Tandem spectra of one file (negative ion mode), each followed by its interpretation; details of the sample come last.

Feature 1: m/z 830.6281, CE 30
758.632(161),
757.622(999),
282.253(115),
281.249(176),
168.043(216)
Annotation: Tentative composition C46H89NO9P-. This scan alone may not settle the call. RT = 16.2 min

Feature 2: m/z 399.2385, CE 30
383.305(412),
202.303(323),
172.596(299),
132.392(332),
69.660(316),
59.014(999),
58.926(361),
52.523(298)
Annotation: Composition C21H35O7-; not identified further. Much of the strong signal is not assigned to this ion. The spectrum may be mixed. RT = 16.3 min

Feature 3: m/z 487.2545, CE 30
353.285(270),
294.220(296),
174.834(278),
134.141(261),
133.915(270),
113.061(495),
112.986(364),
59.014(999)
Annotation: Tentative composition C24H39O10-. This scan alone may not settle the call. Estimated probability 0.73. The spectrum may be mixed. RT = 16.3 min

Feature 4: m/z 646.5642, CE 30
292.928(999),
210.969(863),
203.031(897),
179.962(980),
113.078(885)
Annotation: Likely inorganic or metal-containing ion. Estimated probability 0.65. RT = 16.3 min

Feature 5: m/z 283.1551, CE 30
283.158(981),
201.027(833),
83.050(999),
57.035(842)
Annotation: Composition C15H23O5-; not identified further. This scan alone may not settle the call. Estimated probability 0.98. The spectrum may be mixed. RT = 16.3 min

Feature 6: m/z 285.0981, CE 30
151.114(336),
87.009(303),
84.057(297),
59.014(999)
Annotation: Tentative composition C13H17O7-. Estimated probability 0.76. The spectrum may be mixed. RT = 16.4 min

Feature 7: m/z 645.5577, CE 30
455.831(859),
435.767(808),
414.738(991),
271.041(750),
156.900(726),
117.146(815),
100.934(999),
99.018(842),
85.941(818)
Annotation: Likely inorganic or metal-containing ion. Estimated probability 0.65. RT = 16.4 min

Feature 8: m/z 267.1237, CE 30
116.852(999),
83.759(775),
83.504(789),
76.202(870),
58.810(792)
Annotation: Tentative composition C14H19O5-. Another ion of the same compound would help confirm this. The spectrum may be mixed. RT = 16.4 min

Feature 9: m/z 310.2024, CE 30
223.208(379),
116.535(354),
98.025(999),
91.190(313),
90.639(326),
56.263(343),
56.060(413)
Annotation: Tentative composition C17H28NO4-. Much of the strong signal is not assigned to this ion. RT = 16.5 min

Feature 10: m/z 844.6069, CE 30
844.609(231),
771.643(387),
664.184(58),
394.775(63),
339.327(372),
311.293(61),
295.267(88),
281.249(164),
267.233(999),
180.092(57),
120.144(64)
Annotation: Tentative composition C46H87NO10P-. RT = 16.5 min

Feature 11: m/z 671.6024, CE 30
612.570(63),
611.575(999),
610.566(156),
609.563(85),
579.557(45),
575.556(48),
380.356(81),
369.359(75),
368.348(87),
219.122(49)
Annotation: Composition C40H80NO6-; not identified further. The selected precursor is its M+1 isotope peak. The spectrum may be mixed. RT = 16.6 min

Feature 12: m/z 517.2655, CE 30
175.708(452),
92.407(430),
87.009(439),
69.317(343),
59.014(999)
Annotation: Tentative composition C25H41O11-. Another ion of the same compound would help confirm this. Estimated probability 0.83. The spectrum may be mixed. RT = 16.6 min

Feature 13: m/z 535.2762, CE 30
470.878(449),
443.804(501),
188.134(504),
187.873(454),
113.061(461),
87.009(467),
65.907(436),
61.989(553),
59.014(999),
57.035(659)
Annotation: Tentative composition C25H43O12-. Another ion of the same compound would help confirm this. Much of the strong signal is not assigned to this ion. RT = 16.6 min

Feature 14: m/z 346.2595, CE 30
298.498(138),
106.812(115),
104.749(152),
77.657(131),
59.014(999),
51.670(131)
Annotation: Composition C18H36NO5-; not identified further. This scan alone may not settle the call. Estimated probability 0.95. RT = 16.6 min

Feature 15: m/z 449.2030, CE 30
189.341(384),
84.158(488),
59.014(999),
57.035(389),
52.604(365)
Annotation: Tentative composition C20H33O11-. Another ion of the same compound would help confirm this. Estimated probability 0.87. The spectrum may be mixed. RT = 16.6 min

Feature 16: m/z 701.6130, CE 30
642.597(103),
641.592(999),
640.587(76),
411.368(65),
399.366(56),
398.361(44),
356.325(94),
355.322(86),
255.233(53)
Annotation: Composition C41H82NO7-; not identified further. The selected precursor is its M+1 isotope peak. RT = 16.6 min

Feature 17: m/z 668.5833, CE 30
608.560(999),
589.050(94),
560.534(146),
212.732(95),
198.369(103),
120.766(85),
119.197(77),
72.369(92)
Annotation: Composition C40H78NO6-; not identified further. RT = 16.7 min

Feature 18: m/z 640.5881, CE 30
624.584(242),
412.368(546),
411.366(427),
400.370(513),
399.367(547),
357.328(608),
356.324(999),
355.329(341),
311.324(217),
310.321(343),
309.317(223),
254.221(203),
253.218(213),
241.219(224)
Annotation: Composition C39H78NO5-; not identified further. Much of the strong signal is not assigned to this ion. RT = 16.7 min

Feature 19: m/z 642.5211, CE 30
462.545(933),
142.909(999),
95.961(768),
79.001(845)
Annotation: Likely inorganic or metal-containing ion. Estimated probability 0.65. RT = 16.9 min

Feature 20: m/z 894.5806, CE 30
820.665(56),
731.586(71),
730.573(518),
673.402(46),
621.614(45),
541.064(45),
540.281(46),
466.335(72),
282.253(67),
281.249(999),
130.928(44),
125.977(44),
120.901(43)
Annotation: Tentatively the lipid PE O-40:4 (C45H84NO7P, [M+CF3COO]-). Another ion of the same compound would help confirm this. Estimated probability 0.62. RT = 16.9 min

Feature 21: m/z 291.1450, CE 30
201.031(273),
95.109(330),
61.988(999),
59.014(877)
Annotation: Composition C13H23O7-; not identified further. Another ion of the same compound would help confirm this. Much of the strong signal is not assigned to this ion. The spectrum may be mixed. RT = 17.0 min

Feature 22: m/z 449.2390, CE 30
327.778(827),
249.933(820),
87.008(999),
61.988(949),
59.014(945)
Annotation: Tentative composition C21H37O10-. Another ion of the same compound would help confirm this. Much of the strong signal is not assigned to this ion. The spectrum may be mixed. RT = 17.0 min

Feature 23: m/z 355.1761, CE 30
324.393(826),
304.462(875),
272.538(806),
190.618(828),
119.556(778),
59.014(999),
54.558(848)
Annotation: Tentative composition C18H27O7-. This scan alone may not settle the call. Much of the strong signal is not assigned to this ion. The spectrum may be mixed. RT = 17.0 min

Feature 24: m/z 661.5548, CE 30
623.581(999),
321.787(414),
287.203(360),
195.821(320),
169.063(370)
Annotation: Likely inorganic or metal-containing ion. Estimated probability 0.65. RT = 17.2 min

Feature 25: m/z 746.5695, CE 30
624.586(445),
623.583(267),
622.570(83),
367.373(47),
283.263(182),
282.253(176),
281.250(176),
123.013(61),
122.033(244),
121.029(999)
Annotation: Tentatively the lipid PE 36:0 (C41H82NO8P, [M-H]-). Estimated probability 0.60. The spectrum may be mixed. RT = 17.2 min

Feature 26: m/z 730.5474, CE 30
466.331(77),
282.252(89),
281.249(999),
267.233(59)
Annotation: Candidate ion formulas, none certain: C40H76NO10- (score 0.80, explains 68%). If C40H76NO10-: fragments: 281.249 C18H33O2-, 267.233 C17H31O2-. The spectrum may be mixed. RT = 17.2 min

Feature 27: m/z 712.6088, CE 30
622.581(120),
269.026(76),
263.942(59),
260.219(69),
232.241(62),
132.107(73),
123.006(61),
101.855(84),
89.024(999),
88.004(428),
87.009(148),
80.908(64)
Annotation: Candidate ion formulas, none certain: C42H82NO7- (score 0.89, explains 46%). Top candidate: [M+CH3COO]- of C40H79NO5. RT = 17.2 min

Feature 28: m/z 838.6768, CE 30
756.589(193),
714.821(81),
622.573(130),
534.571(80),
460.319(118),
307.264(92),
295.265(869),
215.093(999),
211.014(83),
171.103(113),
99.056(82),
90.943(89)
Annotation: No confident match or formula. RT = 17.2 min

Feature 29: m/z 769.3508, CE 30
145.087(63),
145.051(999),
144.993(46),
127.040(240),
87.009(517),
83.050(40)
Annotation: Unknown. The spectrum may be mixed. RT = 17.2 min

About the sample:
Species: Caenorhabditis elegans
Mass spectrometer: Thermo Orbitrap ID-X Tribrid
Preparation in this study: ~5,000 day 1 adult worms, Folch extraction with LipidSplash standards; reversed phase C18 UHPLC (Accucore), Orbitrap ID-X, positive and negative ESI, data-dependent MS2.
This injection: method: negative mode lipidomics, C18; genotype: osm-8(dr170) mutant; medium: NGM plates with OP50, 51 mM NaCl; material: whole worms (day 1 adults); time: day 1 adult
Project: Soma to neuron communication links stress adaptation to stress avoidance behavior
